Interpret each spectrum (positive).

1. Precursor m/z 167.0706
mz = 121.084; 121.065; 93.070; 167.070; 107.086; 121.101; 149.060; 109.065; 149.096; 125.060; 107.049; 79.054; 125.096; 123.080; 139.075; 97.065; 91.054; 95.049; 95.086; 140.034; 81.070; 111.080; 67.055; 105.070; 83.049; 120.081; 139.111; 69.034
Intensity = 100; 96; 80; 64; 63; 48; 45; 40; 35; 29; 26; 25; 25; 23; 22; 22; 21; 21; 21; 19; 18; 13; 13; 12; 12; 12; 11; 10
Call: Mass differences fit H2O to 149.060, C2H2O to 125.060, CH2O2 to 121.065, C2H2O3 to 93.070. Low-mass fragments fit 125.060 C7H9O2+, 121.065 C8H9O+, 111.080 C7H11O+, 109.065 C7H9O+, 107.086 C8H11+, 107.049 C7H7O+, 105.070 C8H9+, 97.065 C6H9O+, 95.086 C7H11+, 95.049 C6H7O+, 93.070 C7H9+, 91.054 C7H7+, 83.049 C5H7O+, 81.070 C6H9+, 79.054 C6H7+, 69.034 C4H5O+, 67.055 C5H7+. Often a marker: 91.054 (benzyl or tropylium); isomers are possible. No confident formula. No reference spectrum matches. Elutes at 0.7 min.

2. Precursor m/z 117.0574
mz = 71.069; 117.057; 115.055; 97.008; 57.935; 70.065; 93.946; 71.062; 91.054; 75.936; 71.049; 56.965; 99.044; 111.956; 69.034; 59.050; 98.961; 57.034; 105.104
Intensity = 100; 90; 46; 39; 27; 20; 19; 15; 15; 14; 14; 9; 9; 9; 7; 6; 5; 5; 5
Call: No confident formula. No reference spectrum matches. Elutes at 0.9 min.

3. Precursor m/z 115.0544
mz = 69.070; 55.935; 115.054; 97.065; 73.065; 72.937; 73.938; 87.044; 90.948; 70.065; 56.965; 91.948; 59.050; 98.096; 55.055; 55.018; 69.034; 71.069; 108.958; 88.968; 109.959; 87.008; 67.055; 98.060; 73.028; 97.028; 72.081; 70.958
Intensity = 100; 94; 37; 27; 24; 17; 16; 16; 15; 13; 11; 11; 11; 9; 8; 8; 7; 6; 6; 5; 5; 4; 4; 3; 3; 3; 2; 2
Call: Likely inorganic or metal-containing ion. A better scan would help confirm this. Estimated probability 0.78. Elutes at 0.8 min.

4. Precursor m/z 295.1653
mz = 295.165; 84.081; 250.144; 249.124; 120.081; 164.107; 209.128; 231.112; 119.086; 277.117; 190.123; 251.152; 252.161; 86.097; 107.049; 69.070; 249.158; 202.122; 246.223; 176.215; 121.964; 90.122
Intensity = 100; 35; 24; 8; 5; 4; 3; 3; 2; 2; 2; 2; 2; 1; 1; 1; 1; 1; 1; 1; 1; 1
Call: Tentatively NCCCCC(NC(Cc1ccccc1)C(=O)O)C(=O)O (C15H22N2O4, [M+H]+). Likely class: Carboxylic acids and derivatives. Estimated probability 0.63. Elutes at 0.8 min.
Possible structures for C15H22N2O4 [M+H]+ (probability): NCCCCC(NC(Cc1ccccc1)C(=O)O)C(=O)O, p=0.63; 2-(6-aminohexanoylamino)-3-(4-hydroxyphenyl)propanoic acid, NCCCCCC(=O)NC(Cc1ccc(O)cc1)C(=O)O, p=0.16; not listed, p=0.21
Peak assignments: m/z 84.081 C5H10N+; m/z 119.086 C9H11+; m/z 120.081 C8H10N+; m/z 164.107 C10H14NO+; m/z 190.123 C12H16NO+; m/z 209.128 C11H17N2O2+; m/z 231.112 C13H15N2O2+; m/z 249.124 C13H17N2O3+; m/z 250.144 C14H20NO3+; m/z 295.165 C15H23N2O4+ precursor

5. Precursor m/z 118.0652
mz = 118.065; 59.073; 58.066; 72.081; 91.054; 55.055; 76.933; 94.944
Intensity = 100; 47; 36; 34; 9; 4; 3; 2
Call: Ion formula C8H8N+; adduct and structure open. Elutes at 0.9 min.

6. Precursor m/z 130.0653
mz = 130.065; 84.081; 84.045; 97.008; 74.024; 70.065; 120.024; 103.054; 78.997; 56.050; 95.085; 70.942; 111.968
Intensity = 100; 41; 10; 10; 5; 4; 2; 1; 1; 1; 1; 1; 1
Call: Tentative composition C9H8N+. Elutes at 0.9 min.

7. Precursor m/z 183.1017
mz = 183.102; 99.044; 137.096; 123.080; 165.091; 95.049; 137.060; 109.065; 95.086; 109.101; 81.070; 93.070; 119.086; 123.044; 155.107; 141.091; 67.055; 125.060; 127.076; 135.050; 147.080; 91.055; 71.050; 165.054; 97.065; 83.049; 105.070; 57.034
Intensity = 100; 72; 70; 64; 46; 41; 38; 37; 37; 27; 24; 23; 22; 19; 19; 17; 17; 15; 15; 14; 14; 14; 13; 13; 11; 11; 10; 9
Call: Likely formula C10H14O3 ([M+H]+, ion C10H15O3+). Estimated probability 0.83. Elutes at 0.8 min.
Peak assignments: m/z 57.034 C3H5O+; m/z 67.055 C5H7+; m/z 71.050 C4H7O+; m/z 81.070 C6H9+; m/z 83.049 C5H7O+; m/z 91.055 C7H7+; m/z 93.070 C7H9+; m/z 95.049 C6H7O+; m/z 95.086 C7H11+; m/z 97.065 C6H9O+; m/z 99.044 C5H7O2+; m/z 105.070 C8H9+; m/z 109.065 C7H9O+; m/z 109.101 C8H13+; m/z 119.086 C9H11+; m/z 123.044 C7H7O2+; m/z 125.060 C7H9O2+; m/z 127.076 C7H11O2+; m/z 137.060 C8H9O2+; m/z 137.096 C9H13O+; m/z 141.091 C8H13O2+; m/z 147.080 C10H11O+; m/z 155.107 C9H15O2+; m/z 165.091 C10H13O2+; m/z 183.102 C10H15O3+ precursor

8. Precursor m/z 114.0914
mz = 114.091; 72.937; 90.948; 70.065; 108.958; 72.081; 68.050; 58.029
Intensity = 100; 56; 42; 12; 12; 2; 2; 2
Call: Tentative composition C6H12NO+. Elutes at 0.9 min.

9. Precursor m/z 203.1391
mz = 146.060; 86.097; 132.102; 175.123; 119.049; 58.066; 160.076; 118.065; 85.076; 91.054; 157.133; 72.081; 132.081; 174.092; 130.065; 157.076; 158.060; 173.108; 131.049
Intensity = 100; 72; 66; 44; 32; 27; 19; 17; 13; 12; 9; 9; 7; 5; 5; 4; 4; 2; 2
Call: Likely formula C9H18N2O3 ([M+H]+, ion C9H19N2O3+). Likely class: Carboxylic acids and derivatives. Estimated probability 0.85. Elutes at 0.6 min.
Possible structures for C9H18N2O3 [M+H]+ (probability): Ala-Leu, CC(C)CC(NC(=O)C(C)N)C(=O)O, p=0.36; Ala-Ile, CCC(C)C(NC(=O)C(C)N)C(=O)O, p=0.20; not listed, p=0.44
Peak assignments: m/z 58.066 C3H8N+; m/z 72.081 C4H10N+; m/z 85.076 C4H9N2+; m/z 86.097 C5H12N+; m/z 91.054 C7H7+; m/z 118.065 C8H8N+; m/z 132.081 C9H10N+; m/z 132.102 C6H14NO2+; m/z 157.133 C8H17N2O+

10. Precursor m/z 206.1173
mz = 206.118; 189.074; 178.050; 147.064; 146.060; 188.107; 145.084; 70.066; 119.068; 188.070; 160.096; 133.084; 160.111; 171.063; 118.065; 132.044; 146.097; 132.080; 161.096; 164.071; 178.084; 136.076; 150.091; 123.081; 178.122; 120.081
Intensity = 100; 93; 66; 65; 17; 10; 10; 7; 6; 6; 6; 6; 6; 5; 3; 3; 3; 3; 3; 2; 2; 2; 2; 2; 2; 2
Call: Tentative composition C12H16NO2+. Some main peaks are unassigned, so the spectrum may be mixed. Elutes at 0.9 min.

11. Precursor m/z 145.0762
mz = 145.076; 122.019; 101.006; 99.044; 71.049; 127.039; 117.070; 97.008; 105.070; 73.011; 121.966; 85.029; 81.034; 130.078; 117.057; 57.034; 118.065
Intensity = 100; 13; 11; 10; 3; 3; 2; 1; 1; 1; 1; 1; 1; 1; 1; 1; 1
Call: Tentative composition C9H9N2+. Another ion of the same compound would help confirm this. Elutes at 0.7 min.

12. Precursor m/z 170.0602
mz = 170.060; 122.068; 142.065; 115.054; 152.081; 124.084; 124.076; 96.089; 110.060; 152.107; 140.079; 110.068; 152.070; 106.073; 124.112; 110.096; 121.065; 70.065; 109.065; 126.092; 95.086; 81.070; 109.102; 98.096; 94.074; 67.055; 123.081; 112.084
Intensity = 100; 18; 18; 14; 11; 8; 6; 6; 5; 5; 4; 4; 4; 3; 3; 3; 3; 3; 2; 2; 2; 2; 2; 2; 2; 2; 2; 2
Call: Tentative composition C11H8NO+. May be an in-source fragment. Elutes at 0.9 min.

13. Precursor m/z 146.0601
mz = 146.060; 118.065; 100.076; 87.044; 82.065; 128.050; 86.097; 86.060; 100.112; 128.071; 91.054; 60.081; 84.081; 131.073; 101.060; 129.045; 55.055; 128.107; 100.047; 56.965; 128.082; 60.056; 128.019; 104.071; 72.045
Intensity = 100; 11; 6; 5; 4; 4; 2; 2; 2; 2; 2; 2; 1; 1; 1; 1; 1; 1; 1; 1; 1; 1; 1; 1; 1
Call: Ion formula C9H8NO+; adduct and structure open. Elutes at 0.6 min.

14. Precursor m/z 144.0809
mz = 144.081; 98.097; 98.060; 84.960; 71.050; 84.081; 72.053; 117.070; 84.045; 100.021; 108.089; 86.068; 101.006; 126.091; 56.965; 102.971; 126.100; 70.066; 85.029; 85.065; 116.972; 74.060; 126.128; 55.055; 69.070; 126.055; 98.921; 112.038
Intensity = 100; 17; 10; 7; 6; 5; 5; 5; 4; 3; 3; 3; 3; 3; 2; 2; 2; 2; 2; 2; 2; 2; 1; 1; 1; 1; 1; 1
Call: Tentative composition C10H10N+. A better scan would help confirm this. Elutes at 0.8 min.

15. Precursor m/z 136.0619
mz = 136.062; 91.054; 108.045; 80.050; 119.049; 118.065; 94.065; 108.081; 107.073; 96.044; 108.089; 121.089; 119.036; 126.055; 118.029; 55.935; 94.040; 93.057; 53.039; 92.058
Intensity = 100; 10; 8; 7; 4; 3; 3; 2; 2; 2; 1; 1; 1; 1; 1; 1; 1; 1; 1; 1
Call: Ion formula C5H6N5+; adduct and structure open. Elutes at 0.7 min.

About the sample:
Source given for the study: environmental samples
Instrument: Q Exactive
Method: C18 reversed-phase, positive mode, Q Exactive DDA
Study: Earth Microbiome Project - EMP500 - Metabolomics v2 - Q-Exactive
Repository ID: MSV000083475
